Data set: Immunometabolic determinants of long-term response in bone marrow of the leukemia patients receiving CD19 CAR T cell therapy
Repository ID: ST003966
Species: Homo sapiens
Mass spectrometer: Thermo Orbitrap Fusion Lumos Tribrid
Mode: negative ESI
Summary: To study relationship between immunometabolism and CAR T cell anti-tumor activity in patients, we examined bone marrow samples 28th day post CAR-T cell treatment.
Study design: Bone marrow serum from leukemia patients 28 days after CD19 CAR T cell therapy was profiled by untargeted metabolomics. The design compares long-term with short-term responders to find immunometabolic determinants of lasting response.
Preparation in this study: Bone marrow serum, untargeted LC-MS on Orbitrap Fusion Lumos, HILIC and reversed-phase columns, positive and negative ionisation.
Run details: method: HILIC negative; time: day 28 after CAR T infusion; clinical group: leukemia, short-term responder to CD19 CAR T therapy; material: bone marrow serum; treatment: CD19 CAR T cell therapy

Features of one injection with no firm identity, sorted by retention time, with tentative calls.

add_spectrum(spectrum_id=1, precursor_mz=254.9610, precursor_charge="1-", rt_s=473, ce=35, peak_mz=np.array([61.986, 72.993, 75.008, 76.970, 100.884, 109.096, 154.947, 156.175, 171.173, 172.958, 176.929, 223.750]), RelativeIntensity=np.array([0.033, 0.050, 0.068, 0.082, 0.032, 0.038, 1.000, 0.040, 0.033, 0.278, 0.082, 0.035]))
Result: Reads as inorganic or metal-containing ion. Confidence 0.80. The spectrum may be mixed.

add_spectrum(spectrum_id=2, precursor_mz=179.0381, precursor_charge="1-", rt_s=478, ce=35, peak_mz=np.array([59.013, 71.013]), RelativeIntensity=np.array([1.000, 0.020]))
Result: Likely formula C6H12O4S ([M-H]-, ion C6H11O4S-). Confidence 0.91.
Fragment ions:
  59.013 C2H3O2- (loss of C4H8O2S)

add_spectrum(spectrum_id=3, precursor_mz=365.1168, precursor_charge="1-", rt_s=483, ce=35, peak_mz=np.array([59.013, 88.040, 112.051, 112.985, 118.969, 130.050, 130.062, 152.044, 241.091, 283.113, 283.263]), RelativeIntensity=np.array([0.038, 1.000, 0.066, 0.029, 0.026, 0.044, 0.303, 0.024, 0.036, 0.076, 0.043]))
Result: Low-mass fragments fit 112.051 C4H6N3O-, 88.040 C3H6NO2-.

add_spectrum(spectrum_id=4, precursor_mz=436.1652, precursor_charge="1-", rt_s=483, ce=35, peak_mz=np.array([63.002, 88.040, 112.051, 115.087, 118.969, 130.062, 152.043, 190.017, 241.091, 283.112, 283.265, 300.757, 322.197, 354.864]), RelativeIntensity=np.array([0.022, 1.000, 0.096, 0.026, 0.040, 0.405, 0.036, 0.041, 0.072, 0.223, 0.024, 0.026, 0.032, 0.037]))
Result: Low-mass fragments fit 112.051 C4H6N3O-, 88.040 C3H6NO2-.

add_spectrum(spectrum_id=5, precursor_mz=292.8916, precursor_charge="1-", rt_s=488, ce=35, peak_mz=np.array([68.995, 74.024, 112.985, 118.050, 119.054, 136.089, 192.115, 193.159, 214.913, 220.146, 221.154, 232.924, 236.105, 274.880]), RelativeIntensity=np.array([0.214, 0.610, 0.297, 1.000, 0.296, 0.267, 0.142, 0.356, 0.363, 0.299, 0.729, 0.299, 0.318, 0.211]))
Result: Low-mass fragments fit 74.024 C2H4NO2-. Often a marker: 74.024 (glycinate); isomers are possible. The spectrum may be mixed.

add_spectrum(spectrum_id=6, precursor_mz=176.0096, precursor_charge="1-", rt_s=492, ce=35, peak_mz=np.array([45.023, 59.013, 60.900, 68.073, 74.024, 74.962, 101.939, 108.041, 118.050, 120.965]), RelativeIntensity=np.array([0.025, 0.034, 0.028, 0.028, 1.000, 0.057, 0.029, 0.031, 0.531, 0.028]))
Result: Low-mass fragments fit 74.024 C2H4NO2-. Often a marker: 74.024 (glycinate); isomers are possible.

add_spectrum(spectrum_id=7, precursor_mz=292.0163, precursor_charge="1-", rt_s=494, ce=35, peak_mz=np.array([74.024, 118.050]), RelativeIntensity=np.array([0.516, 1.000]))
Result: Low-mass fragments fit 74.024 C2H4NO2-. Often a marker: 74.024 (glycinate); isomers are possible. Ranked ion formulas (unconfirmed): C8H11N3O5PS- (95% of fragment height); C9H11ClN3O4S- (95% of fragment height); C6H14NO8S2- (95% of fragment height).

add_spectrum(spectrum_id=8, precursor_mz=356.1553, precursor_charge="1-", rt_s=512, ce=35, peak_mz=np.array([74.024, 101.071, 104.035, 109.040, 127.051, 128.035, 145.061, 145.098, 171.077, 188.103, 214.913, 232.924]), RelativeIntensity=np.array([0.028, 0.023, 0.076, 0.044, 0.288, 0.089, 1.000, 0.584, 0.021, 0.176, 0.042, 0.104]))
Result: Low-mass fragments fit 145.098 C6H13N2O2-, 145.061 C5H9N2O3-, 128.035 C5H6NO3-, 127.051 C5H7N2O2-, 104.035 C3H6NO3-.

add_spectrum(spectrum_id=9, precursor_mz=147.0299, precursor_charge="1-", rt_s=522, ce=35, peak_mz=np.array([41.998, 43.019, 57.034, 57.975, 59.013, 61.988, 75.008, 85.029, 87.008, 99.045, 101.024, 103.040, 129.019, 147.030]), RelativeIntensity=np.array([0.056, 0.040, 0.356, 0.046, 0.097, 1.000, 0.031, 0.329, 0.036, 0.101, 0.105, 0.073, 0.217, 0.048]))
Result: Composition C5H7O5-; not identified further.

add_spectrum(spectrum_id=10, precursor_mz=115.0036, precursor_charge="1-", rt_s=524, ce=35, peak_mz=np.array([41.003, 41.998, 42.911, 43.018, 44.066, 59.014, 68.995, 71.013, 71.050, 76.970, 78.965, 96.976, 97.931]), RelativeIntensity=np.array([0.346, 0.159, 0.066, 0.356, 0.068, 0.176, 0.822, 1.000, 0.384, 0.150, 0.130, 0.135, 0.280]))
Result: Composition C4H3O4-; not identified further.

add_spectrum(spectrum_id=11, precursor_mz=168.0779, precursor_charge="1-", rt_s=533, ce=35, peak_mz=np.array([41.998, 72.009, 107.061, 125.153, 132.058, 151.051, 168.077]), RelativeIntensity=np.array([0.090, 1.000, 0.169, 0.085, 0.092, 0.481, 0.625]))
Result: Tentatively 1-Methyl-L-histidine, Cn1cnc(CC(N)C(=O)O)c1 (C7H11N3O2, [M-H]-). Class: Carboxylic acids and derivatives. Confidence 0.55.
Ranked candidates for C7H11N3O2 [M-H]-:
  55% 1-Methyl-L-histidine, Cn1cnc(CC(N)C(=O)O)c1
  21% 3-methylhistidine, Cn1cncc1CC(N)C(=O)O
  5% 2-amino-3-(4-methylimidazol-4-yl)propanoic acid, CC1(CC(N)C(=O)O)C=NC=N1
  3% 2-amino-3-(1,2-dihydropyrazin-6-yl)propanoic acid, NC(CC1=CN=CCN1)C(=O)O
  16% not listed
Fragment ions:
  41.998 CNO- (loss of C6H10N2O)
  72.009 C2H2NO2- (loss of C5H8N2)
  107.061 C6H7N2- (loss of CH3NO2)
  151.051 C7H7N2O2- (loss of NH3)
  168.077 C7H10N3O2- precursor

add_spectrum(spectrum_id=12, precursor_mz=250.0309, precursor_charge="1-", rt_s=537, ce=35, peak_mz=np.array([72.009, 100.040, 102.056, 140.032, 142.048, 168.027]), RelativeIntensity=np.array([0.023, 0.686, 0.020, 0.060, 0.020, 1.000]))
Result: Reads as salt cluster ion (C7H10NO6Na2-). Confidence 0.97.

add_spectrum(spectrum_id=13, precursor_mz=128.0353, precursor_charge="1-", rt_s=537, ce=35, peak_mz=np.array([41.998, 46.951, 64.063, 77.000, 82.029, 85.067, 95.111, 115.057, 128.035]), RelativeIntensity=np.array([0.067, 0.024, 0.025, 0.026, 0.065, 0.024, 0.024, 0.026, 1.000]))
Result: Composition C5H6NO3-; not identified further.

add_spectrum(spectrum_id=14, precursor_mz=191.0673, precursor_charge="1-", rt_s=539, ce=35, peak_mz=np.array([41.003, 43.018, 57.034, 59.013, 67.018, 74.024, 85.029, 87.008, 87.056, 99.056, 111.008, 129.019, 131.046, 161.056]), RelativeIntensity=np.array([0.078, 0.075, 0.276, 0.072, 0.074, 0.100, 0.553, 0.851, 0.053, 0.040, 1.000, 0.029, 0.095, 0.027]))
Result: Tentative composition C6H11N2O5-. Confidence 0.80. The spectrum may be mixed.
Fragment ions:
  41.003 C2HO- (loss of C4H10N2O4)
  43.018 C2H3O- (loss of C4H8N2O4)
  57.034 C3H5O- (loss of C3H6N2O4)
  59.013 C2H3O2- (loss of C4H8N2O3)
  67.018 C4H3O- (loss of C2H8N2O4)
  74.024 C2H4NO2- (loss of C4H7NO3)
  85.029 C4H5O2- (loss of C2H6N2O3)
  87.008 C3H3O3- (loss of C3H8N2O2)
  87.056 C3H7N2O- (loss of C3H4O4)
  111.008 C5H3O3- (loss of CH8N2O2)
  131.046 C4H7N2O3- (loss of C2H4O2)

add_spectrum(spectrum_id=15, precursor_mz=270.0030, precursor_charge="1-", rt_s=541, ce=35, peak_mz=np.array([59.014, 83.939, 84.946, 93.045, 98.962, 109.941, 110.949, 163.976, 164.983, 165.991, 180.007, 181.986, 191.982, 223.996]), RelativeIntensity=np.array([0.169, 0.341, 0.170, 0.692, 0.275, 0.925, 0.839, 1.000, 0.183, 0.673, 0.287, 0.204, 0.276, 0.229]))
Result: Losses from the precursor: CH2O2 to 223.996. Low-mass fragments fit 93.045 C5H5N2-, 59.014 C2H3O2-.

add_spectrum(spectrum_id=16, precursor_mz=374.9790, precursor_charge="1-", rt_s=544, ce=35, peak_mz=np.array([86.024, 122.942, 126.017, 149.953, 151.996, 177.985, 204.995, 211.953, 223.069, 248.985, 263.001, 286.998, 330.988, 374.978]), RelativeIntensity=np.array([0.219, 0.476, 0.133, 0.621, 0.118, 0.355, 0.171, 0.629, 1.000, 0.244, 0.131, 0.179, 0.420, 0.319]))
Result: Losses from the precursor: CO2 to 330.988. Low-mass fragments fit 86.024 C3H4NO2-.

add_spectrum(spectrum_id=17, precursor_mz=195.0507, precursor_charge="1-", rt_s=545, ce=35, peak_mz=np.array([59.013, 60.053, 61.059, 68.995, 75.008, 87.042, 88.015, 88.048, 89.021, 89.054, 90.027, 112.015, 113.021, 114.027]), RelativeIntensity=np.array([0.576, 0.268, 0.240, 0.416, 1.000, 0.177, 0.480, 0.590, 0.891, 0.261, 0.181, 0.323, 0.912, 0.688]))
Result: Tentatively Gluconic acid, O=C(O)C(O)C(O)C(O)C(O)CO or a related isomer (C6H12O7, [M-H]-). Some main peaks are unassigned, so the spectrum may be mixed. The spectrum may be mixed.

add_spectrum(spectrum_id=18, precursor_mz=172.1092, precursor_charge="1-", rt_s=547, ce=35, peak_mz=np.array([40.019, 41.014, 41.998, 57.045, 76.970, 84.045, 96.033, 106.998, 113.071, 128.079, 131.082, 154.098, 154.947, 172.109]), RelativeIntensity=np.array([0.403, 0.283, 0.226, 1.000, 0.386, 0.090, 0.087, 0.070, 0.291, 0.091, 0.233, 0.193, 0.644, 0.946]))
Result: [M-H]- of C7H15N3O2, probably NIO, CC(=N)NCCCC(N)C(=O)O. Class: Carboxylic acids and derivatives. Confidence 0.78.
Ranked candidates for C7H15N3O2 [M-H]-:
  78% NIO, CC(=N)NCCCC(N)C(=O)O
  22% not listed
Fragment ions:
  40.019 C2H2N- (loss of C5H12N2O2)
  41.998 CNO- (loss of C6H14N2O)
  57.045 C2H5N2- (loss of C5H9NO2)
  84.045 C4H6NO- (loss of C3H8N2O)
  113.071 C5H9N2O- (loss of C2H5NO)
  131.082 C5H11N2O2- (loss of C2H3N)
  154.098 C7H12N3O- (loss of H2O)
  172.109 C7H14N3O2- precursor

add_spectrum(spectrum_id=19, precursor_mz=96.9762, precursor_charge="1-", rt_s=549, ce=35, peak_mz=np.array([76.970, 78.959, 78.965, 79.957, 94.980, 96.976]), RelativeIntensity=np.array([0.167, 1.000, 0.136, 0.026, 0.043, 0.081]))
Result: Reads as inorganic or metal-containing ion. Confidence 0.80. The spectrum may be mixed.

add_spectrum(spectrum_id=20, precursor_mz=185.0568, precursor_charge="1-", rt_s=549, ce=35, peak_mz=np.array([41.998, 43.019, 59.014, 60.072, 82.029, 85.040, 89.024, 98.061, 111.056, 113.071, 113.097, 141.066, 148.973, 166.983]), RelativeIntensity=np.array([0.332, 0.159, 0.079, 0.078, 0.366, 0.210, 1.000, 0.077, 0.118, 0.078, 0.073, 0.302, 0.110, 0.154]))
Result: Tentative composition C7H9N2O4-. A better scan would help confirm this. Confidence 0.83.
Fragment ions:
  41.998 CNO- (loss of C6H9NO3)
  43.019 C2H3O- (loss of C5H6N2O3)
  59.014 C2H3O2- (loss of C5H6N2O2)
  82.029 C4H4NO- (loss of C3H5NO3)
  85.040 C3H5N2O- (loss of C4H4O3)
  89.024 C3H5O3- (loss of C4H4N2O)
  98.061 C5H8NO- (loss of C2HNO3)
  111.056 C5H7N2O- (loss of C2H2O3)
  113.071 C5H9N2O- (loss of C2O3)
  141.066 C6H9N2O2- (loss of CO2)

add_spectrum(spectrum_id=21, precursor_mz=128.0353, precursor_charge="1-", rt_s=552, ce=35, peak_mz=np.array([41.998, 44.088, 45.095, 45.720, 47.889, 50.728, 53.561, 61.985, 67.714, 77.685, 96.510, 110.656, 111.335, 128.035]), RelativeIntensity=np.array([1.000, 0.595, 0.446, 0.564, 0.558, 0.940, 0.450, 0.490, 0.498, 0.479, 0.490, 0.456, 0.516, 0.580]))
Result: Composition C5H6NO3-; not identified further. A better scan would help confirm this. Some main peaks are unassigned, so the spectrum may be mixed.

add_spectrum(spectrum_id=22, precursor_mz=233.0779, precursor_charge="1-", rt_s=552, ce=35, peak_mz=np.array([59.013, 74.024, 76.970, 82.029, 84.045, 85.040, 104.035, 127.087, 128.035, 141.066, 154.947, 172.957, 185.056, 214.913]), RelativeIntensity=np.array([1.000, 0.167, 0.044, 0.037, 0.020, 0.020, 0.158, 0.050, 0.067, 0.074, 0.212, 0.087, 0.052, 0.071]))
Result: Likely formula C8H14N2O6 ([M-H]-, ion C8H13N2O6-). Class: Carboxylic acids and derivatives. Confidence 0.87. The spectrum may be mixed.
Fragment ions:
  59.013 C2H3O2- (loss of C6H10N2O4)
  74.024 C2H4NO2- (loss of C6H9NO4)
  104.035 C3H6NO3- (loss of C5H7NO3)
  127.087 C6H11N2O- (loss of C2H2O5)
  128.035 C5H6NO3- (loss of C3H7NO3)
  141.066 C6H9N2O2- (loss of C2H4O4)
  185.056 C7H9N2O4- (loss of CH4O2)

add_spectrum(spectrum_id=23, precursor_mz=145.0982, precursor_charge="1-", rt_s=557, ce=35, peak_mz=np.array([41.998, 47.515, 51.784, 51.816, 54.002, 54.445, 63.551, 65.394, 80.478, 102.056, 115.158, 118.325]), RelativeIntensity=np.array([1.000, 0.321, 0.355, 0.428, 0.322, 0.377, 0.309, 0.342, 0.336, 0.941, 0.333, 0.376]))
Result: Composition C6H13N2O2-; not identified further. Some main peaks are unassigned, so the spectrum may be mixed.

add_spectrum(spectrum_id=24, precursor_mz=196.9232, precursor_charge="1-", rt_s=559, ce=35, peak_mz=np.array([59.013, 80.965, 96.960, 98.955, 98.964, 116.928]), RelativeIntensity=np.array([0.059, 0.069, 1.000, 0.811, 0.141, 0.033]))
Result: Reads as inorganic or metal-containing ion. Confidence 0.80.

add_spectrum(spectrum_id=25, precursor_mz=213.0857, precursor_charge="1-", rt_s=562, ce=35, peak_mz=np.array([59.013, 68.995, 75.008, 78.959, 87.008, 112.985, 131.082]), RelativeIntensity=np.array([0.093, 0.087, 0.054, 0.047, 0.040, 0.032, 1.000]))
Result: Likely formula C6H14N2O2 ([M-H+HCOONa]-, ion C7H14N2NaO4-). Another ion of the same compound would help confirm this. Confidence 0.88.
Fragment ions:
  59.013 C2H3O2- (loss of C5H11N2NaO2)
  68.995 CH2NaO2- (loss of C6H12N2O2)
  75.008 C2H3O3- (loss of C5H11N2NaO)
  87.008 C3H3O3- (loss of C4H11N2NaO)
  131.082 C5H11N2O2- (loss of C2H3NaO2)

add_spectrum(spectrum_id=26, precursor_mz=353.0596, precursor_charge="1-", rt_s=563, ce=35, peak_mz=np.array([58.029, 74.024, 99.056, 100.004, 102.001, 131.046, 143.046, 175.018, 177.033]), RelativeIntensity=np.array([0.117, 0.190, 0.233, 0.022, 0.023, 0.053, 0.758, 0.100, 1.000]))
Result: Tentatively Cys-Gly disulfide, NC(CSSCC(N)C(=O)NCC(=O)O)C(=O)NCC(=O)O or a related isomer (C10H18N4O6S2, [M-H]-). Class: Carboxylic acids and derivatives. Confidence 0.68.
Ranked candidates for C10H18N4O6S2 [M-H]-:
  68% Cys-Gly disulfide, NC(CSSCC(N)C(=O)NCC(=O)O)C(=O)NCC(=O)O
  32% not listed
Fragment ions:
  58.029 C2H4NO-
  74.024 C2H4NO2-
  99.056 C4H7N2O-
  131.046 C4H7N2O3-
  143.046 C5H7N2O3-
  175.018 C5H7N2O3S- (loss of C5H10N2O3S)
  177.033 C5H9N2O3S- (loss of C5H8N2O3S)

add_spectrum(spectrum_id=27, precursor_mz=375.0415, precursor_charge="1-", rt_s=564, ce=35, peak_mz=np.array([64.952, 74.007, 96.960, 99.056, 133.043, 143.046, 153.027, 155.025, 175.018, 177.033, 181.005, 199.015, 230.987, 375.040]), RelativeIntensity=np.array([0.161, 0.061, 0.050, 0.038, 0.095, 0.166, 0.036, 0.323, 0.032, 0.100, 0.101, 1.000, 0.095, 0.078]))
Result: Tentatively Cys-Gly disulfide, NC(CSSCC(N)C(=O)NCC(=O)O)C(=O)NCC(=O)O or a related isomer (C10H18N4O6S2, [M+Na-2H]-). Class: Carboxylic acids and derivatives. Another ion of the same compound would help confirm this. Confidence 0.62.
Fragment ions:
  64.952 HS2-
  74.007 C2H4NS-
  96.960 HO4S-
  133.043 C4H9N2OS-
  143.046 C5H7N2O3-
  155.025 C4H8N2NaOS-
  177.033 C5H9N2O3S- (loss of C5H7N2NaO3S)
  181.005 C5H6N2NaO2S- (loss of C5H10N2O4S)
  199.015 C5H8N2NaO3S- (loss of C5H8N2O3S)
  230.987 C5H8N2NaO3S2- (loss of C5H8N2O3)
  375.040 C10H16N4NaO6S2- precursor

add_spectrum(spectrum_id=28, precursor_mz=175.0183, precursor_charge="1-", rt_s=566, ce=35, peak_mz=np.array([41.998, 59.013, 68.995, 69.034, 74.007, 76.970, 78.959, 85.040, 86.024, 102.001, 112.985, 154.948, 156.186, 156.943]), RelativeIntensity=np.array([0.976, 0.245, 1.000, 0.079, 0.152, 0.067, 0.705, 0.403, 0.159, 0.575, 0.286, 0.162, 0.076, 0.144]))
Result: Likely formula C5H8N2O3S ([M-H]-, ion C5H7N2O3S-). Class: Carboxylic acids and derivatives. Confidence 0.73.
Fragment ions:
  41.998 CNO- (loss of C4H7NO2S)
  59.013 C2H3O2- (loss of C3H4N2OS)
  69.034 C4H5O- (loss of CH2N2O2S)
  74.007 C2H4NS- (loss of C3H3NO3)
  76.970 CHO2S- (loss of C4H6N2O)
  85.040 C3H5N2O- (loss of C2H2O2S)
  86.024 C3H4NO2- (loss of C2H3NOS)
  102.001 C3H4NOS- (loss of C2H3NO2)

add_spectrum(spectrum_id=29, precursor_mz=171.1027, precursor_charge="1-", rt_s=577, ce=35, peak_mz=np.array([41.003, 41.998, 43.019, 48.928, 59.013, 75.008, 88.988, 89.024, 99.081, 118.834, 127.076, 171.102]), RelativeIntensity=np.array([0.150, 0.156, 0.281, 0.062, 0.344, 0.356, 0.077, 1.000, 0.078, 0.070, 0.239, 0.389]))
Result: [M-H]- of C9H16O3, probably 3-Hexenyl lactate, CCC=CCCOC(=O)C(C)O. Confidence 0.71.
Ranked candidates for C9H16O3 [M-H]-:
  71% 3-Hexenyl lactate, CCC=CCCOC(=O)C(C)O
  29% not listed
Fragment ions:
  41.003 C2HO- (loss of C7H14O2)
  43.019 C2H3O- (loss of C7H12O2)
  59.013 C2H3O2- acetate or sugar cross-ring ion
  75.008 C2H3O3- (loss of C7H12)
  89.024 C3H5O3- (loss of C6H10)
  99.081 C6H11O- (*OCCC=CCC)
  127.076 C7H11O2- (loss of C2H4O)
  171.102 C9H15O3- precursor
